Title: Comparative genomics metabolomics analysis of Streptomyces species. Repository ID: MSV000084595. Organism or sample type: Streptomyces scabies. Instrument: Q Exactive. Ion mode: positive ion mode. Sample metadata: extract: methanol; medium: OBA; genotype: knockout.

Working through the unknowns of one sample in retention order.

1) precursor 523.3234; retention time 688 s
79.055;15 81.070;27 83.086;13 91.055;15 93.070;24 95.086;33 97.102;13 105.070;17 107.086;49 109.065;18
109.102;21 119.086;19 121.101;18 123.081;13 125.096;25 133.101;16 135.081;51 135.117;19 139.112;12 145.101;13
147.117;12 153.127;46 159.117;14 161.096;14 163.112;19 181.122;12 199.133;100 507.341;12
Formula candidates: C33H47O3S+ (score 0.19, explains 100%); C25H51N2O5S2+ (score 0.15, explains 100%). Small ions: 163.112 C11H15O+, 159.117 C12H15+, 153.127 C10H17O+, 147.117 C11H15+, 145.101 C11H13+, 139.112 C9H15O+, 135.117 C10H15+, 135.081 C9H11O+, 133.101 C10H13+, 125.096 C8H13O+, 123.081 C8H11O+, 121.101 C9H13+, 119.086 C9H11+, 109.102 C8H13+, 109.065 C7H9O+, 107.086 C8H11+, 105.070 C8H9+, 97.102 C7H13+, 95.086 C7H11+, 93.070 C7H9+, 91.055 C7H7+, 83.086 C6H11+, 81.070 C6H9+, 79.055 C6H7+.

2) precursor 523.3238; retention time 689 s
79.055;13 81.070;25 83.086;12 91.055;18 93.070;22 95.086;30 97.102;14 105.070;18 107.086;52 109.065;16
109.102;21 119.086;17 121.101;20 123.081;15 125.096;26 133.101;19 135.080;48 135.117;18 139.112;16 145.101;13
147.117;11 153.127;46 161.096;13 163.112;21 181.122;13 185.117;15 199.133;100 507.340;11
Formula candidates: C27H48NaO8+ (score 0.29, explains 100%). Small ions: 163.112 C11H15O+, 153.127 C10H17O+, 147.117 C11H15+, 145.101 C11H13+, 139.112 C9H15O+, 135.117 C10H15+, 135.080 C9H11O+, 133.101 C10H13+, 125.096 C8H13O+, 123.081 C8H11O+, 121.101 C9H13+, 119.086 C9H11+, 109.102 C8H13+, 109.065 C7H9O+, 107.086 C8H11+, 105.070 C8H9+, 97.102 C7H13+, 95.086 C7H11+, 93.070 C7H9+, 91.055 C7H7+, 83.086 C6H11+, 81.070 C6H9+, 79.055 C6H7+.

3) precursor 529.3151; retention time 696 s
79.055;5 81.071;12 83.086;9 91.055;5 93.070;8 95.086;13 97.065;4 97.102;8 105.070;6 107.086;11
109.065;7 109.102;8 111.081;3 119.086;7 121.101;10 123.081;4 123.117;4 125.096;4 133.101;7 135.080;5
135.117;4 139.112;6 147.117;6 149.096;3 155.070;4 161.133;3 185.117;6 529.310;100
Small ions: 161.133 C12H17+, 149.096 C10H13O+, 147.117 C11H15+, 139.112 C9H15O+, 135.117 C10H15+, 135.080 C9H11O+, 133.101 C10H13+, 125.096 C8H13O+, 123.117 C9H15+, 123.081 C8H11O+, 121.101 C9H13+, 119.086 C9H11+, 111.081 C7H11O+, 109.102 C8H13+, 109.065 C7H9O+, 107.086 C8H11+, 105.070 C8H9+, 97.102 C7H13+, 97.065 C6H9O+, 95.086 C7H11+, 93.070 C7H9+, 91.055 C7H7+, 83.086 C6H11+, 79.055 C6H7+.

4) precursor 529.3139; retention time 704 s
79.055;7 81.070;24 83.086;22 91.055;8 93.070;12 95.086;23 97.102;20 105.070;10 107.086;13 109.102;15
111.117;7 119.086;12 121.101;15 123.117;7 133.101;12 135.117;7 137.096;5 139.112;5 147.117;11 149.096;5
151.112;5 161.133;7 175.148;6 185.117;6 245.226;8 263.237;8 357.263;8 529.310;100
Formula candidates: C24H50O10P+ (score 0.19, explains 100%); C29H46NaO7+ (score 0.09, explains 100%). Small ions: 161.133 C12H17+, 151.112 C10H15O+, 149.096 C10H13O+, 147.117 C11H15+, 139.112 C9H15O+, 137.096 C9H13O+, 135.117 C10H15+, 133.101 C10H13+, 123.117 C9H15+, 121.101 C9H13+, 119.086 C9H11+, 111.117 C8H15+, 109.102 C8H13+, 107.086 C8H11+, 105.070 C8H9+, 97.102 C7H13+, 95.086 C7H11+, 93.070 C7H9+, 91.055 C7H7+, 83.086 C6H11+, 81.070 C6H9+, 79.055 C6H7+.

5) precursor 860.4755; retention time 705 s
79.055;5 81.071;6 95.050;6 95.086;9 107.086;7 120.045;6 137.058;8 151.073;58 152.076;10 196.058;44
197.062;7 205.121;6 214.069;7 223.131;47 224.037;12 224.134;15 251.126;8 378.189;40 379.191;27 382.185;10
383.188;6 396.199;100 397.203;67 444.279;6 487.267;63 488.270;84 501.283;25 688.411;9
[M+Na]+ of C44H71NO14; a weak lead is CC=CC1OC(O)(C(C)C(O)C(C)C2OC(=O)C(O)=CC(C)=CC(C)C(O)C(C)C(O)C(C)CC(C)=CC=CC2OC)CC(OC2CC(O)C(OC(N)=O)C(C)O2)C1C or something close to it. Likely class: Macrolides and analogues. (p = 0.51).
Peak assignments: 79.055 = C6H7+; 81.071 = C6H9+; 95.050 = C6H7O+; 95.086 = C7H11+; 107.086 = C8H11+; 120.045 = C7H6NO+; 137.058 = C6H10NaO2+; 151.073 = C7H12NaO2+; 196.058 = C7H11NNaO4+; 214.069 = C7H13NNaO5+; 223.131 = C11H20NaO3+; 224.037 = C4H11NNaO8+; 251.126 = C12H20NaO4+; 378.189 = C18H29NNaO6+; 379.191 = C24H27O4+; 382.185 = C17H29NNaO7+; 396.199 = C18H31NNaO7+; 397.203 = C24H29O5+; 487.267 = C26H40NaO7+; 488.270 = C20H42NO12+; 501.283 = C27H42NaO7+
Candidates for C44H71NO14 [M+Na]+, with the chance of each: Concanamycin E, CC=CC1OC(O)(C(C)C(O)C(C)C2OC(=O)C(OC)=CC(C)=CC(C)C(O)CC(O)C(C)CC(C)=CC=CC2OC)CC(OC2CC(O)C(OC(N)=O)C(C)O2)C1C (0.27); CC=CC1OC(O)(C(C)C(O)C(C)C2OC(=O)C(OC)=CC(C)=CC(C)C(O)C(C)C(O)C(C)CC(C)=CC=CC2O)CC(OC2CC(O)C(OC(N)=O)C(C)O2)C1C (0.10); CC=CC1OC(O)(C(C)C(O)C(C)C2OC(=O)C(O)=CC(C)=CC(C)C(O)C(C)C(O)C(C)CC(C)=CC=CC2OC)CC(OC2CC(O)C(OC(N)=O)C(C)O2)C1C (0.03); none of these (0.60)

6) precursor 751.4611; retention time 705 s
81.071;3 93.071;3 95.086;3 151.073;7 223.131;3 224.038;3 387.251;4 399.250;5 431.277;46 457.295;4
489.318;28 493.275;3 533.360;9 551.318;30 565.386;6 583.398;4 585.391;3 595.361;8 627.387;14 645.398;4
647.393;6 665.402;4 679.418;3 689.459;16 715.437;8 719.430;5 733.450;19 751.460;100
Best ion formula, uncertain: C39H68NaO12+. (p = 0.65).
Peak assignments: 81.071 = C6H9+; 93.071 = C7H9+; 95.086 = C7H11+; 151.073 = C7H12NaO2+; 223.131 = C11H20NaO3+; 387.251 = C22H36NaO4+; 399.250 = C23H36NaO4+; 431.277 = C24H40NaO5+; 489.318 = C27H46NaO6+; 551.318 = C28H48NaO9+; 645.398 = C35H58NaO9+; 689.459 = C38H66NaO9+ (CH2O3 lost); 733.450 = C39H66NaO11+ (H2O lost); 751.460 = C39H68NaO12+ (precursor)
Candidates for C39H68O12 [M+Na]+, with the chance of each: CCC1(C2OC(C3OC(CO)(OCCOC)C(C)CC3C)CC2C)CCC(C2(C)CCC3(CC(O)C(C)C(C(C)C(OC)C(C)C(=O)O)O3)O2)O1 (0.10); none of these (0.90)

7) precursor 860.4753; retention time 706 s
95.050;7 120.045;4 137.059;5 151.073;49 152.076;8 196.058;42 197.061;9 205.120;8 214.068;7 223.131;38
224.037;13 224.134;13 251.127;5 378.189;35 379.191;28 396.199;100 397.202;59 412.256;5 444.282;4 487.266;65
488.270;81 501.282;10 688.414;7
[M+Na]+ of C44H71NO14; a weak lead is CC=CC1OC(O)(C(C)C(O)C(C)C2OC(=O)C(O)=CC(C)=CC(C)C(O)C(C)C(O)C(C)CC(C)=CC=CC2OC)CC(OC2CC(O)C(OC(N)=O)C(C)O2)C1C or something close to it. Likely class: Macrolides and analogues. (p = 0.51).
Peak assignments: 95.050 = C6H7O+; 120.045 = C7H6NO+; 151.073 = C7H12NaO2+; 196.058 = C7H11NNaO4+; 205.120 = C11H18NaO2+; 214.068 = C7H13NNaO5+; 223.131 = C11H20NaO3+; 224.037 = C4H11NNaO8+; 378.189 = C18H29NNaO6+; 379.191 = C24H27O4+; 396.199 = C18H31NNaO7+; 397.202 = C24H29O5+; 487.266 = C26H40NaO7+; 488.270 = C20H42NO12+; 501.282 = C27H42NaO7+
Candidates for C44H71NO14 [M+Na]+, with the chance of each: Concanamycin E, CC=CC1OC(O)(C(C)C(O)C(C)C2OC(=O)C(OC)=CC(C)=CC(C)C(O)CC(O)C(C)CC(C)=CC=CC2OC)CC(OC2CC(O)C(OC(N)=O)C(C)O2)C1C (0.27); CC=CC1OC(O)(C(C)C(O)C(C)C2OC(=O)C(OC)=CC(C)=CC(C)C(O)C(C)C(O)C(C)CC(C)=CC=CC2O)CC(OC2CC(O)C(OC(N)=O)C(C)O2)C1C (0.10); CC=CC1OC(O)(C(C)C(O)C(C)C2OC(=O)C(O)=CC(C)=CC(C)C(O)C(C)C(O)C(C)CC(C)=CC=CC2OC)CC(OC2CC(O)C(OC(N)=O)C(C)O2)C1C (0.03); none of these (0.60)

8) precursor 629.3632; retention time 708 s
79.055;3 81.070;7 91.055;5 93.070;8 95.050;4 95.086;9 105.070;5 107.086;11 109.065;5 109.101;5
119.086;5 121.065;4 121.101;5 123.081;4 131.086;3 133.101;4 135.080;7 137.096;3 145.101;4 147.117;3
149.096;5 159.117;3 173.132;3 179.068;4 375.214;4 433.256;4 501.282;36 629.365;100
Formula candidates: C31H53N2O11+ (score 0.11, explains 96%). Small ions: 173.132 C13H17+, 159.117 C12H15+, 149.096 C10H13O+, 147.117 C11H15+, 145.101 C11H13+, 137.096 C9H13O+, 135.080 C9H11O+, 133.101 C10H13+, 131.086 C10H11+, 123.081 C8H11O+, 121.101 C9H13+, 121.065 C8H9O+, 119.086 C9H11+, 109.101 C8H13+, 109.065 C7H9O+, 107.086 C8H11+, 105.070 C8H9+, 95.086 C7H11+, 95.050 C6H7O+, 93.070 C7H9+, 91.055 C7H7+, 81.070 C6H9+.

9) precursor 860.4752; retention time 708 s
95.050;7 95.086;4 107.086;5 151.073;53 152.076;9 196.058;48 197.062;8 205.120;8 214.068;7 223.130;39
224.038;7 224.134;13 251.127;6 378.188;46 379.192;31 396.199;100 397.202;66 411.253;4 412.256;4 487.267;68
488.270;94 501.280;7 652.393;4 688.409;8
[M+Na]+ of C44H71NO14; a weak lead is CC=CC1OC(O)(C(C)C(O)C(C)C2OC(=O)C(O)=CC(C)=CC(C)C(O)C(C)C(O)C(C)CC(C)=CC=CC2OC)CC(OC2CC(O)C(OC(N)=O)C(C)O2)C1C or something close to it. (p = 0.51).
Peak assignments: 95.050 = C6H7O+; 95.086 = C7H11+; 107.086 = C8H11+; 151.073 = C7H12NaO2+; 196.058 = C7H11NNaO4+; 205.120 = C11H18NaO2+; 214.068 = C7H13NNaO5+; 223.130 = C11H20NaO3+; 224.038 = C4H11NNaO8+; 378.188 = C18H29NNaO6+; 379.192 = C24H27O4+; 396.199 = C18H31NNaO7+; 397.202 = C24H29O5+; 411.253 = C26H35O4+; 412.256 = C18H38NO9+; 487.267 = C26H40NaO7+; 488.270 = C20H42NO12+; 652.393 = C31H58NO13+
Candidates for C44H71NO14 [M+Na]+, with the chance of each: Concanamycin E, CC=CC1OC(O)(C(C)C(O)C(C)C2OC(=O)C(OC)=CC(C)=CC(C)C(O)CC(O)C(C)CC(C)=CC=CC2OC)CC(OC2CC(O)C(OC(N)=O)C(C)O2)C1C (0.27); CC=CC1OC(O)(C(C)C(O)C(C)C2OC(=O)C(OC)=CC(C)=CC(C)C(O)C(C)C(O)C(C)CC(C)=CC=CC2O)CC(OC2CC(O)C(OC(N)=O)C(C)O2)C1C (0.10); CC=CC1OC(O)(C(C)C(O)C(C)C2OC(=O)C(O)=CC(C)=CC(C)C(O)C(C)C(O)C(C)CC(C)=CC=CC2OC)CC(OC2CC(O)C(OC(N)=O)C(C)O2)C1C (0.03); none of these (0.60)

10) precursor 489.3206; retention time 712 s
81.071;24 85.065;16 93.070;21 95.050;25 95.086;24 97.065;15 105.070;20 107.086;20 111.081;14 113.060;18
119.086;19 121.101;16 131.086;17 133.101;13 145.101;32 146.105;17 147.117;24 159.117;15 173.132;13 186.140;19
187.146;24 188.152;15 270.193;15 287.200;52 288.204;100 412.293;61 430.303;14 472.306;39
Ion C29H45O6+, likely [M+H]+ of C29H44O6; structure open. (p = 0.71).
Peak assignments: 81.071 = C6H9+; 85.065 = C5H9O+; 93.070 = C7H9+; 95.050 = C6H7O+; 95.086 = C7H11+; 97.065 = C6H9O+; 105.070 = C8H9+; 107.086 = C8H11+; 111.081 = C7H11O+; 113.060 = C6H9O2+; 119.086 = C9H11+; 121.101 = C9H13+; 131.086 = C10H11+; 133.101 = C10H13+; 145.101 = C11H13+; 147.117 = C11H15+; 159.117 = C12H15+; 173.132 = C13H17+; 186.140 = C14H18+•; 287.200 = C19H27O2+
Candidates for C29H44O6 [M+H]+, with the chance of each: CC(=O)OC1CC(C)COC12OC1CC3C4CC(=O)C5CC(O)CCC5(C)C4CCC3(C)C1C2C (0.16); none of these (0.84)

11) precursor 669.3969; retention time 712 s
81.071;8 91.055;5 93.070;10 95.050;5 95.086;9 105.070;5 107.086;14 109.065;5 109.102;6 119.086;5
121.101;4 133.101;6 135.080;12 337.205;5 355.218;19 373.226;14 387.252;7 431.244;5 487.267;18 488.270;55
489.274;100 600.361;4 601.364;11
Small ions: 135.080 C9H11O+, 133.101 C10H13+, 109.102 C8H13+, 107.086 C8H11+, 105.070 C8H9+, 95.086 C7H11+, 93.070 C7H9+.

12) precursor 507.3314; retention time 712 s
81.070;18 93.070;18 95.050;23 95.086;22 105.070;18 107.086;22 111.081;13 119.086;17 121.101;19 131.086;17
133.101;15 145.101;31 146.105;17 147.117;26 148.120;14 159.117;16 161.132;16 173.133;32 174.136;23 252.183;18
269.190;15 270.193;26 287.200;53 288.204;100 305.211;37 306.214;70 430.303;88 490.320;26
Ion C29H47O7+, likely [M+H]+ of C29H46O7; structure open. (p = 0.94).
Peak assignments: 81.070 = C6H9+; 93.070 = C7H9+; 95.050 = C6H7O+; 95.086 = C7H11+; 105.070 = C8H9+; 107.086 = C8H11+; 111.081 = C7H11O+; 119.086 = C9H11+; 121.101 = C9H13+; 131.086 = C10H11+; 133.101 = C10H13+; 145.101 = C11H13+; 147.117 = C11H15+; 159.117 = C12H15+; 161.132 = C12H17+; 173.133 = C13H17+; 269.190 = C19H25O+; 287.200 = C19H27O2+; 305.211 = C19H29O3+

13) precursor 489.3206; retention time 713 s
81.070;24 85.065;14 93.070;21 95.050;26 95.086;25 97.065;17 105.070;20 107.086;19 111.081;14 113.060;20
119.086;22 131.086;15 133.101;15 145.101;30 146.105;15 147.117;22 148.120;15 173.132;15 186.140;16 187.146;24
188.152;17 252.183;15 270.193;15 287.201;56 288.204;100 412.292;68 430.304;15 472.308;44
Ion C29H45O6+, likely [M+H]+ of C29H44O6; structure open. (p = 0.71).
Peak assignments: 81.070 = C6H9+; 85.065 = C5H9O+; 93.070 = C7H9+; 95.050 = C6H7O+; 95.086 = C7H11+; 97.065 = C6H9O+; 105.070 = C8H9+; 107.086 = C8H11+; 111.081 = C7H11O+; 113.060 = C6H9O2+; 119.086 = C9H11+; 131.086 = C10H11+; 133.101 = C10H13+; 145.101 = C11H13+; 147.117 = C11H15+; 173.132 = C13H17+; 186.140 = C14H18+•; 287.201 = C19H27O2+
Candidates for C29H44O6 [M+H]+, with the chance of each: CC(=O)OC1CC(C)COC12OC1CC3C4CC(=O)C5CC(O)CCC5(C)C4CCC3(C)C1C2C (0.16); none of these (0.84)

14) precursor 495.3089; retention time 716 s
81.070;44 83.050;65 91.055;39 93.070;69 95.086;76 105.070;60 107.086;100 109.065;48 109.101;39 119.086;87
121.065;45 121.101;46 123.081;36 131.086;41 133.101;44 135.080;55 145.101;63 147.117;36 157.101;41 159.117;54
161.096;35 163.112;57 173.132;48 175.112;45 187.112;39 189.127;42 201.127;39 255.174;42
Best ion formula, uncertain: C31H43O5+. (p = 0.81).
Peak assignments: 81.070 = C6H9+; 83.050 = C5H7O+; 91.055 = C7H7+; 93.070 = C7H9+; 95.086 = C7H11+; 105.070 = C8H9+; 107.086 = C8H11+; 109.065 = C7H9O+; 109.101 = C8H13+; 119.086 = C9H11+; 121.065 = C8H9O+; 121.101 = C9H13+; 123.081 = C8H11O+; 131.086 = C10H11+; 133.101 = C10H13+; 135.080 = C9H11O+; 145.101 = C11H13+; 147.117 = C11H15+; 157.101 = C12H13+; 159.117 = C12H15+; 161.096 = C11H13O+; 163.112 = C11H15O+; 173.132 = C13H17+; 175.112 = C12H15O+; 187.112 = C13H15O+; 189.127 = C13H17O+; 201.127 = C14H17O+; 255.174 = C18H23O+

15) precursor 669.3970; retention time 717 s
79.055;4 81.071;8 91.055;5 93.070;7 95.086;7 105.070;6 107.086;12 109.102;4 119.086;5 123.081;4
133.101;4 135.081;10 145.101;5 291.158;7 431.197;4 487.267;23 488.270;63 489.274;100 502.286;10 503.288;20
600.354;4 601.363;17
Small ions: 135.081 C9H11O+, 107.086 C8H11+, 105.070 C8H9+, 95.086 C7H11+, 93.070 C7H9+, 91.055 C7H7+.

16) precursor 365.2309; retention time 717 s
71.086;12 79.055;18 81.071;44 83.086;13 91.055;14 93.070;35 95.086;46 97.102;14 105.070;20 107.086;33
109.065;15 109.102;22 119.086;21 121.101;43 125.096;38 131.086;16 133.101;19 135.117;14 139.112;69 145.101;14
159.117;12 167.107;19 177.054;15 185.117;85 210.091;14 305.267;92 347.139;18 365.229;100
Small ions: 159.117 C12H15+, 145.101 C11H13+, 139.112 C9H15O+, 135.117 C10H15+, 133.101 C10H13+, 131.086 C10H11+, 125.096 C8H13O+, 121.101 C9H13+, 119.086 C9H11+, 109.102 C8H13+, 109.065 C7H9O+, 107.086 C8H11+, 105.070 C8H9+, 97.102 C7H13+, 95.086 C7H11+, 93.070 C7H9+, 91.055 C7H7+.

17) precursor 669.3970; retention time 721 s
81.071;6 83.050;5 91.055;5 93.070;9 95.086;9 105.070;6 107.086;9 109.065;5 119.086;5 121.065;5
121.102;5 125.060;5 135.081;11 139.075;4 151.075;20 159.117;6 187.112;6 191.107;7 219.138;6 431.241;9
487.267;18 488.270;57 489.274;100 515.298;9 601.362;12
Small ions: 159.117 C12H15+, 135.081 C9H11O+, 125.060 C7H9O2+, 121.065 C8H9O+, 119.086 C9H11+, 109.065 C7H9O+, 107.086 C8H11+, 105.070 C8H9+, 95.086 C7H11+, 93.070 C7H9+, 91.055 C7H7+.

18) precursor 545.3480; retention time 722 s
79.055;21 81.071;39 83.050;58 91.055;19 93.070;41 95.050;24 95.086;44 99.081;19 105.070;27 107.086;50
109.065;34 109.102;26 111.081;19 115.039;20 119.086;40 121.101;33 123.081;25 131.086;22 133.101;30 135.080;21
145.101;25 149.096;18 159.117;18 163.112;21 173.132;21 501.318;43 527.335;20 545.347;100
Ion C32H49O7+, likely [M+H]+ of C32H48O7; structure open. (p = 0.72).
Peak assignments: 79.055 = C6H7+; 81.071 = C6H9+; 83.050 = C5H7O+; 91.055 = C7H7+; 93.070 = C7H9+; 95.050 = C6H7O+; 95.086 = C7H11+; 99.081 = C6H11O+; 105.070 = C8H9+; 107.086 = C8H11+; 109.065 = C7H9O+; 109.102 = C8H13+; 111.081 = C7H11O+; 115.039 = C5H7O3+; 119.086 = C9H11+; 121.101 = C9H13+; 123.081 = C8H11O+; 131.086 = C10H11+; 133.101 = C10H13+; 135.080 = C9H11O+; 145.101 = C11H13+; 149.096 = C10H13O+; 159.117 = C12H15+; 163.112 = C11H15O+; 173.132 = C13H17+; 545.347 = C32H49O7+ (precursor)

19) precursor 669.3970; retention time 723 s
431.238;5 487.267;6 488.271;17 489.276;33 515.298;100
No annotation.
